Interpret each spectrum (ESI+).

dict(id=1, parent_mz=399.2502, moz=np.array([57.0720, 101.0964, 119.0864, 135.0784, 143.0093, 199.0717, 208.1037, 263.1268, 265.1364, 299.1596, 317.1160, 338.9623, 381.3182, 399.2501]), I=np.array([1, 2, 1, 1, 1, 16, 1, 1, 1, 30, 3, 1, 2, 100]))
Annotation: Tentatively Tri(butoxyethyl)phosphate, CCCCOCCOP(=O)(OCCOCCCC)OCCOCCCC or a related isomer (C18H39O7P, [M+H]+). Likely class: Organic phosphoric acids and derivatives. A better scan would help confirm this. Retention 1.2 min.
Ranked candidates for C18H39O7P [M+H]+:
  0.11 Tri(butoxyethyl)phosphate, CCCCOCCOP(=O)(OCCOCCCC)OCCOCCCC
  0.89 something else
Fragment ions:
  399.2501: precursor
  299.1596: C12H28O6P+
  199.0717: C6H16O5P+
  101.0964: C6H13O+

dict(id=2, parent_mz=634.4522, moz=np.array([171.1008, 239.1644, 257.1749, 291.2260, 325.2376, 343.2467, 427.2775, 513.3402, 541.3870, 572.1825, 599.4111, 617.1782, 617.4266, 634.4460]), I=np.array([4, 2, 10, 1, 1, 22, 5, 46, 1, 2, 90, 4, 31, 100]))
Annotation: Mass differences fit NH3 to 617.4266, H2O + NH3 to 599.4111. Retention 1.2 min.

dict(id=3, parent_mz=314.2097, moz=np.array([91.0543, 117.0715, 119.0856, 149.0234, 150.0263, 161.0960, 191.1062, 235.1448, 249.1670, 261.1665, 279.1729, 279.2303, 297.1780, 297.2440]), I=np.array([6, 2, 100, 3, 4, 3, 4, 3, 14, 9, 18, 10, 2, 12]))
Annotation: Mass differences fit H2O + NH3 to 279.1729. Small ions: 119.0856 C9H11+, 91.0543 C7H7+. Retention 1.3 min.

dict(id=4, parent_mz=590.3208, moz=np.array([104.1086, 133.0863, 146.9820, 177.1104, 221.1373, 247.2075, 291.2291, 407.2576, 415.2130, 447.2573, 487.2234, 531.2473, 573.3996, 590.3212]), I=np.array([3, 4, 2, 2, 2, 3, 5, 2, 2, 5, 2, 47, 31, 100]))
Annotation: Likely the lipid LPC 22:6 (C30H50NO7P, [M+Na]+). Retention 1.3 min.
Fragment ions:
  590.3212: precursor
  531.2473: C27H41NaO7P+
  291.2291: C17H32NaO2+

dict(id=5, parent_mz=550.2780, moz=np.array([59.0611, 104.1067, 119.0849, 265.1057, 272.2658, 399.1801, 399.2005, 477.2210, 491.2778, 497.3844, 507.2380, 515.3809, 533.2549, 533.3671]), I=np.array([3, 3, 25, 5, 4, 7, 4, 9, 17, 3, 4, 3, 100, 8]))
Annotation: Tentative composition C32H40NO7+. Retention 1.3 min.
Fragment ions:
  533.2549: C32H37O7+
  507.2380: C30H35O7+
  491.2778: C31H39O5+
  399.1801: C23H27O6+
  265.1057: C14H17O5+
  119.0849: C9H11+

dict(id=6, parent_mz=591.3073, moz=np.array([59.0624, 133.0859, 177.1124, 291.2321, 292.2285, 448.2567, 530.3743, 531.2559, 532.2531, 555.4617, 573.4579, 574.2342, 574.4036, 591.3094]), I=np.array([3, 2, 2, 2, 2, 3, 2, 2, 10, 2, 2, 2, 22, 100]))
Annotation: Small ions: 133.0859 C6H13O3+. Retention 1.3 min.

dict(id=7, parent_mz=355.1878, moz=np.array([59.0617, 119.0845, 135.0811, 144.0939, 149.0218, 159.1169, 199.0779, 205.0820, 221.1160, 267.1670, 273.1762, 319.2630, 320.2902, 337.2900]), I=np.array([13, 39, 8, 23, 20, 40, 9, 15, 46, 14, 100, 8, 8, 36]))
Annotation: Small ions: 159.1169 C12H15+, 135.0811 C9H11O+, 119.0845 C9H11+. Retention 1.5 min.

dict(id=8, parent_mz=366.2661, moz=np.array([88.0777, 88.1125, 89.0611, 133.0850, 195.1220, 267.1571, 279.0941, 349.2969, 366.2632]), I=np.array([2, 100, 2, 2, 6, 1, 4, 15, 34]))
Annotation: Tentative composition C21H36NO4+. Retention 1.5 min.
Fragment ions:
  366.2632: precursor
  88.1125: C5H14N+

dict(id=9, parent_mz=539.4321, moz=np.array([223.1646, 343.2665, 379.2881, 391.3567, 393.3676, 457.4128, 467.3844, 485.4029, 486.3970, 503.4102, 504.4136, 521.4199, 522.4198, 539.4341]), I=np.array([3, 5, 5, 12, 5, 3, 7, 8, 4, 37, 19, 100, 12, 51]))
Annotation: Mass differences fit H2O to 521.4199, 2 H2O to 503.4102. Retention 1.5 min.

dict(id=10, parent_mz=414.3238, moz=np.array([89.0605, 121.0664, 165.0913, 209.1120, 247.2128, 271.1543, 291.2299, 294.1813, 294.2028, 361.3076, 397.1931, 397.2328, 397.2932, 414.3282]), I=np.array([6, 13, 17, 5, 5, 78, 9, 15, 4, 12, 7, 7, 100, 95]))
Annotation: Small ions: 89.0605 C4H9O2+. Candidate ion formulas, none certain: C23H44NO5+ (45% of fragment height). Retention 1.6 min.

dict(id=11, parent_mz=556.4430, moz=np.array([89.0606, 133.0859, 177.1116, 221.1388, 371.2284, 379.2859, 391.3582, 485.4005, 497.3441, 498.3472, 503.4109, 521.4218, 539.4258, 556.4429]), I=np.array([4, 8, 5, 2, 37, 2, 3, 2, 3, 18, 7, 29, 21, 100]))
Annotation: Tentatively Octaethylene glycol monododecyl ether, CCCCCCCCCCCCOCCOCCOCCOCCOCCOCCOCCOCCO or a related isomer (C28H58O9, [M+NH4]+). Retention 1.6 min.

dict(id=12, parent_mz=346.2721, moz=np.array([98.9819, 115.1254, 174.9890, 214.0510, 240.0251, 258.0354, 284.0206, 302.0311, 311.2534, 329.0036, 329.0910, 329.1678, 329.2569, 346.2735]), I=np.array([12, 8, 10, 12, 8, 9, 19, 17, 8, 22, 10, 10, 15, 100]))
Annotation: Unassigned. Retention 1.7 min.

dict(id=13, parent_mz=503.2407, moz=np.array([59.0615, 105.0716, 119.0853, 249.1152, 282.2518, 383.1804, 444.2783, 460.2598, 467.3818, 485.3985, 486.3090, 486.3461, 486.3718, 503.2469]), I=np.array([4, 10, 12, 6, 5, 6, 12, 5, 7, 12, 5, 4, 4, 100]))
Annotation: Small ions: 119.0853 C9H11+. Retention 1.7 min.

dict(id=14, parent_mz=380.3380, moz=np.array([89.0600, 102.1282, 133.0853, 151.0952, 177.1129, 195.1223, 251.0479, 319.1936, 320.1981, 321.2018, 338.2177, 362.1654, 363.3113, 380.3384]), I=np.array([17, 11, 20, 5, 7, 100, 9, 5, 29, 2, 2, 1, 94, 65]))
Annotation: Likely 3,6,9,12-Tetraoxatetracosan-1-ol, CCCCCCCCCCCCOCCOCCOCCOCCO or a close isomer (C20H42O5, [M+NH4]+). Likely class: Organooxygen compounds. Retention 1.8 min.
Ranked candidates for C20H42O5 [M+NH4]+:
  0.78 3,6,9,12-Tetraoxatetracosan-1-ol, CCCCCCCCCCCCOCCOCCOCCOCCO
  0.04 2-[2-[2-[2-(3-methylundecoxy)ethoxy]ethoxy]ethoxy]ethanol, CCCCCCCCC(C)CCOCCOCCOCCOCCO
  0.18 something else
Fragment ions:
  380.3384: precursor
  363.3113: C20H43O5+
  195.1223: C8H19O5+
  151.0952: C6H15O4+

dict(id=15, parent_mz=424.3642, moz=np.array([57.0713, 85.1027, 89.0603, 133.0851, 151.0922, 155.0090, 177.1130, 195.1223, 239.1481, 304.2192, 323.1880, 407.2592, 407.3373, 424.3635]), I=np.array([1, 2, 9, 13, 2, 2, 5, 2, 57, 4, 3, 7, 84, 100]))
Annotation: Likely Laureth-5, CCCCCCCCCCCCOCCOCCOCCOCCOCCO or a close isomer (C22H46O6, [M+NH4]+). Likely class: Organooxygen compounds. Retention 1.8 min.
Ranked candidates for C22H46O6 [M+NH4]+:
  0.76 Laureth-5, CCCCCCCCCCCCOCCOCCOCCOCCOCCO
  0.04 CCCCCCCC(C)CCCOCCOCCOCCOCCOCCO
  0.04 CCCCCCCCCC(C)COCCOCCOCCOCCOCCO
  0.03 CCCCCCCCC(C)CCOCCOCCOCCOCCOCCO
  0.13 something else
Fragment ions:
  424.3635: precursor
  407.3373: C22H47O6+
  239.1481: C10H23O6+

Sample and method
Run type: pooled QC
Method: reversed-phase LC-MS positive mode QTOF
Title: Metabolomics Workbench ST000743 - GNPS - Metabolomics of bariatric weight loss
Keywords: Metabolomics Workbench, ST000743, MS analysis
